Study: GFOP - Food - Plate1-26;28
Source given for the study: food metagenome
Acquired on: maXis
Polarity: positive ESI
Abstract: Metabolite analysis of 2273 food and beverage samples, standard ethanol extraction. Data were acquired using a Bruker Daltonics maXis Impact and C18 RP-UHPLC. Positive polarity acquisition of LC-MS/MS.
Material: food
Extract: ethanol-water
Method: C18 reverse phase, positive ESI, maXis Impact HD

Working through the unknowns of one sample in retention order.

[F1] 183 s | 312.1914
- Vs [70-100%]: 129.102 [C6H13N2O+ loss of C9H13NO3],136.075 [C8H10NO+ loss of C7H16N2O3]
- S [30-70%]: 84.081 [C5H10N+]
- M [10-30%]: 165.054 [C9H9O3+ loss of C6H17N3O],123.044 [C7H7O2+ loss of C8H19N3O2],173.128 [C8H17N2O2+ loss of C7H9NO2],119.049 [C8H7O+ loss of C7H19N3O3],86.097 [C5H12N+],91.055 [C7H7+],182.081 [C9H12NO3+ loss of C6H14N2O]
-> Best ion formula, uncertain: C15H26N3O4+. Confidence 0.65.
Chance of each structure for C15H22N2O4 [M+NH4]+: 2-(6-aminohexanoylamino)-3-(4-hydroxyphenyl)propanoic acid, NCCCCCC(=O)NC(Cc1ccc(O)cc1)C(=O)O (0.08) | Ile-Tyr, CCC(C)C(N)C(=O)NC(Cc1ccc(O)cc1)C(=O)O (0.04) | H-Leu-Tyr-OH, CC(C)CC(N)C(=O)NC(Cc1ccc(O)cc1)C(=O)O (0.04) | not listed (0.84)

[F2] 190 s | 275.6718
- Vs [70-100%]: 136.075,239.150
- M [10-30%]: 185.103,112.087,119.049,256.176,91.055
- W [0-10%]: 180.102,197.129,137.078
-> Formula: undetermined. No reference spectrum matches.

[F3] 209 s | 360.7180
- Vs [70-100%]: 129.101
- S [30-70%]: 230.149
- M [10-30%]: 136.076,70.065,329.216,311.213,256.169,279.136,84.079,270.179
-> Low-mass fragments fit 136.076 C8H10NO+, 70.065 C4H8N+. Often a marker: 136.076 (tyrosine immonium), 70.065 (proline immonium); isomers are possible. Formula: undetermined. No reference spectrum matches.

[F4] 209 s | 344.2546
- Vs [70-100%]: 86.097 [C5H12N+]
- S [30-70%]: 199.180 [C11H23N2O+ loss of C6H11NO3]
- M [10-30%]: 231.170 [C11H23N2O3+ loss of C6H11NO]
- W [0-10%]: 200.181,87.101,227.173,118.087,171.188
-> [M+H]+ of C17H33N3O4; a weak lead is Leu-Ile-Val, CCC(C)C(NC(=O)C(N)CC(C)C)C(=O)NC(C(=O)O)C(C)C or something close to it. Confidence 0.52.
Chance of each structure for C17H33N3O4 [M+H]+: Ile-Ile-Val, CCC(C)C(N)C(=O)NC(C(=O)NC(C(=O)O)C(C)C)C(C)CC (0.18) | Leu-Ile-Val, CCC(C)C(NC(=O)C(N)CC(C)C)C(=O)NC(C(=O)O)C(C)C (0.07) | Ile-Leu-Val, CCC(C)C(N)C(=O)NC(CC(C)C)C(=O)NC(C(=O)O)C(C)C (0.07) | Leu-Leu-Val, CC(C)CC(N)C(=O)NC(CC(C)C)C(=O)NC(C(=O)O)C(C)C (0.05) | not listed (0.63)

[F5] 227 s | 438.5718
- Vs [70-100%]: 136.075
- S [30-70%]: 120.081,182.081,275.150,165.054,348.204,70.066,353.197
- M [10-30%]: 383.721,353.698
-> Low-mass fragments fit 120.081 C8H10N+. Often a marker: 120.081 (phenylalanine immonium); isomers are possible. Formula: undetermined. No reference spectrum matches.

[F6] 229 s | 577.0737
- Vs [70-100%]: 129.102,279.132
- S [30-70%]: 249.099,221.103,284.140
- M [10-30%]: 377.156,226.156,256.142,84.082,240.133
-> Low-mass fragments fit 129.102 C6H13N2O+. Formula: undetermined. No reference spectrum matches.

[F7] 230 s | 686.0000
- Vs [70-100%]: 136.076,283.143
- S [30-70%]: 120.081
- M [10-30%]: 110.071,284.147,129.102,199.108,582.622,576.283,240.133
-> Low-mass fragments fit 120.081 C8H10N+, 110.071 C5H8N3+. Often a marker: 120.081 (phenylalanine immonium), 110.071 (histidine immonium); isomers are possible. Formula: undetermined. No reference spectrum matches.

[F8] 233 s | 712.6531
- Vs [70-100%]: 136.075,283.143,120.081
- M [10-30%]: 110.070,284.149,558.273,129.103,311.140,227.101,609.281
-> Low-mass fragments fit 129.103 C6H13N2O+, 120.081 C8H10N+. Often a marker: 120.081 (phenylalanine immonium); isomers are possible. Formula: undetermined. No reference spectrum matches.

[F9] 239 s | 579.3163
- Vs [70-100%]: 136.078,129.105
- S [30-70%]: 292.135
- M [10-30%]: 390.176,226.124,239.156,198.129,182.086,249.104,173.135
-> Formula: undetermined. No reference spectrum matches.

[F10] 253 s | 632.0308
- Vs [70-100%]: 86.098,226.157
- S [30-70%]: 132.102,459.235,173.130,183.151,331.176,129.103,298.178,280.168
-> Low-mass fragments fit 132.102 C6H14NO2+, 129.103 C6H13N2O+. Formula: undetermined. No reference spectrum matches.

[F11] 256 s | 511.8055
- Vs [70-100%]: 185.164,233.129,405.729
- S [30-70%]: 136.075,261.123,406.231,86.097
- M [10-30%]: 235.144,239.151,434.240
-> Low-mass fragments fit 86.097 C5H12N+. Often a marker: 86.097 (leucine or isoleucine immonium); isomers are possible. Formula: undetermined. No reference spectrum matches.

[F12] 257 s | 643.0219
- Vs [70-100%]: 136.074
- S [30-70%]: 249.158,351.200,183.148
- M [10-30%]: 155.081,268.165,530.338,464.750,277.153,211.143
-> Formula: undetermined. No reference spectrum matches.

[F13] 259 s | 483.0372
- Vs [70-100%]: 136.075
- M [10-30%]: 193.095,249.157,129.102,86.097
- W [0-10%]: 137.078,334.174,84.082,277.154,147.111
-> Low-mass fragments fit 86.097 C5H12N+. Formula: undetermined. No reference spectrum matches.

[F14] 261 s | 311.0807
- Vs [70-100%]: 156.076 [C6H10N3O2+ from *Nc1cc(OC)nc(OC)n1]
- S [30-70%]: 156.011 [C6H6NO2S+ from *S(=O)(=O)c1ccc(N)cc1],108.044 [C6H6NO+]
- M [10-30%]: 311.080 [precursor],92.050 [C6H6N+ from *c1ccc(N)cc1],245.103 [C12H13N4O2+ loss of H2O2S],154.061 [C6H8N3O2+ from *Nc1cc(OC)nc(OC)n1]
- W [0-10%]: 218.023 [C6H8N3O4S+ from *S(=O)(=O)Nc1cc(OC)nc(OC)n1],173.058,155.068
-> [M+H]+ of C12H14N4O4S, probably Sulfadimethoxine, COc1cc(NS(=O)(=O)c2ccc(N)cc2)nc(OC)n1. Likely class: Benzene and substituted derivatives. Confidence 0.79.
Chance of each structure for C12H14N4O4S [M+H]+: Sulfadimethoxine, COc1cc(NS(=O)(=O)c2ccc(N)cc2)nc(OC)n1 (0.79) | sulphamoprine, COc1cc(OC)nc(NS(=O)(=O)c2ccc(N)cc2)n1 (0.09) | Sulfadoxine, COc1ncnc(NS(=O)(=O)c2ccc(N)cc2)c1OC (0.05) | not listed (0.07)

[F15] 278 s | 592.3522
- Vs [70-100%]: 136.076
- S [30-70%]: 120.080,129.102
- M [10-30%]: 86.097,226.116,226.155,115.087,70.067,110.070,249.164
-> Low-mass fragments fit 136.076 C8H10NO+, 120.080 C8H10N+, 115.087 C5H11N2O+, 110.070 C5H8N3+, 86.097 C5H12N+. Often a marker: 136.076 (tyrosine immonium), 120.080 (phenylalanine immonium), 86.097 (leucine or isoleucine immonium); isomers are possible. Formula: undetermined. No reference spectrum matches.

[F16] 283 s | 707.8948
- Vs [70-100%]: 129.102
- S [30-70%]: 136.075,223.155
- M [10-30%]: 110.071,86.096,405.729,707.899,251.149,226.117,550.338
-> Low-mass fragments fit 110.071 C5H8N3+, 86.096 C5H12N+. Often a marker: 110.071 (histidine immonium), 86.096 (leucine or isoleucine immonium); isomers are possible. Formula: undetermined. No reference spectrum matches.

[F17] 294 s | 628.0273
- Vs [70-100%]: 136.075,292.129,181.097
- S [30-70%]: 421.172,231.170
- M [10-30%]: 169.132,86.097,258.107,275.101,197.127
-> Low-mass fragments fit 86.097 C5H12N+. Often a marker: 86.097 (leucine or isoleucine immonium); isomers are possible. Formula: undetermined. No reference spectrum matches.

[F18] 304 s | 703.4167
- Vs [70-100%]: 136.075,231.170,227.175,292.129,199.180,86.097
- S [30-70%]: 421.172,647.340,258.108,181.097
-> Low-mass fragments fit 86.097 C5H12N+. Often a marker: 86.097 (leucine or isoleucine immonium); isomers are possible. Formula: undetermined. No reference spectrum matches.

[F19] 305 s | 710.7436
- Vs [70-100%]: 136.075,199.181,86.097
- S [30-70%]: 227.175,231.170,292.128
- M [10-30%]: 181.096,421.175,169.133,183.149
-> Low-mass fragments fit 86.097 C5H12N+. Often a marker: 86.097 (leucine or isoleucine immonium); isomers are possible. Formula: undetermined. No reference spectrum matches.

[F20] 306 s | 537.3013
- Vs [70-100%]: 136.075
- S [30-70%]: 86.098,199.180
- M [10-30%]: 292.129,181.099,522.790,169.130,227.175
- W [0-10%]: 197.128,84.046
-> Formula: undetermined. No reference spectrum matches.

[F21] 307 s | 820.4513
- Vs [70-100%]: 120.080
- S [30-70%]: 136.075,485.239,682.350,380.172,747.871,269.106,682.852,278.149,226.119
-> Low-mass fragments fit 120.080 C8H10N+. Often a marker: 120.080 (phenylalanine immonium); isomers are possible. Formula: undetermined. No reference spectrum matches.

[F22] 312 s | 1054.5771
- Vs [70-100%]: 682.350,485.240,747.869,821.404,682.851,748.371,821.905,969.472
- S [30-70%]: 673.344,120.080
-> Low-mass fragments fit 120.080 C8H10N+. Often a marker: 120.080 (phenylalanine immonium); isomers are possible. Formula: undetermined. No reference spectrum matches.

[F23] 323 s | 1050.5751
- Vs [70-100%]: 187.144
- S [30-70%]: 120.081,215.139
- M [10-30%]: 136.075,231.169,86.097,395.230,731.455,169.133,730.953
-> Low-mass fragments fit 120.081 C8H10N+, 86.097 C5H12N+. Often a marker: 120.081 (phenylalanine immonium), 86.097 (leucine or isoleucine immonium); isomers are possible. Formula: undetermined. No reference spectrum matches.

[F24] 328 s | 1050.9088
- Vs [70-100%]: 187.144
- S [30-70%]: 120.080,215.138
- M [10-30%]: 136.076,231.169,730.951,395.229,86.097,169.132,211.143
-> Low-mass fragments fit 120.080 C8H10N+, 86.097 C5H12N+. Often a marker: 120.080 (phenylalanine immonium), 86.097 (leucine or isoleucine immonium); isomers are possible. Formula: undetermined. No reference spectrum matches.

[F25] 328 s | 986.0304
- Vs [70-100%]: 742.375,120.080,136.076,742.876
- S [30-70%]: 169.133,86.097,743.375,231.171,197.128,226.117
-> Low-mass fragments fit 120.080 C8H10N+, 86.097 C5H12N+. Often a marker: 120.080 (phenylalanine immonium), 86.097 (leucine or isoleucine immonium); isomers are possible. Formula: undetermined. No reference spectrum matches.

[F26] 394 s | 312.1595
- Vs [70-100%]: 169.065 [C12H9O+ loss of C7H13NO2],141.069 [C11H9+ loss of C8H13NO3]
- S [30-70%]: 227.070 [C14H11O3+ from *C(=O)C=CC=CC=Cc1ccc2c(c1)OCO2]
- M [10-30%]: 131.048 [C9H7O+ loss of C10H15NO2],199.076 [C13H11O2+ from *C=CC=CC=Cc1ccc2c(c1)OCO2],197.059 [C13H9O2+ loss of C6H13NO],112.075 [C6H10NO+ from *C(=O)N1CCCCC1]
- W [0-10%]: 170.069,142.072,161.057
-> [M+H]+ of C19H21NO3, probably Piperettine, O=C(C=CC=CC=Cc1ccc2c(c1)OCO2)N1CCCCC1. Likely class: Benzodioxoles. Confidence 0.71.
Chance of each structure for C19H21NO3 [M+H]+: Piperettine, O=C(C=CC=CC=Cc1ccc2c(c1)OCO2)N1CCCCC1 (0.71) | not listed (0.29)

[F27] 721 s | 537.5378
- Vs [70-100%]: 282.280 [C18H36NO+]
- M [10-30%]: 299.306 [C18H39N2O+],283.282,281.297
- W [0-10%]: 135.004,300.310,203.054
-> Ion C34H69N2O2+, likely [M+H]+ of C34H68N2O2; structure open. This scan alone may not settle the call. Confidence 0.77.
Chance of each structure for C34H68N2O2 [M+H]+: N-[2-(hexadecanoylamino)ethyl]hexadecanamide, CCCCCCCCCCCCCCCC(=O)NCCNC(=O)CCCCCCCCCCCCCCC (0.46) | not listed (0.54)
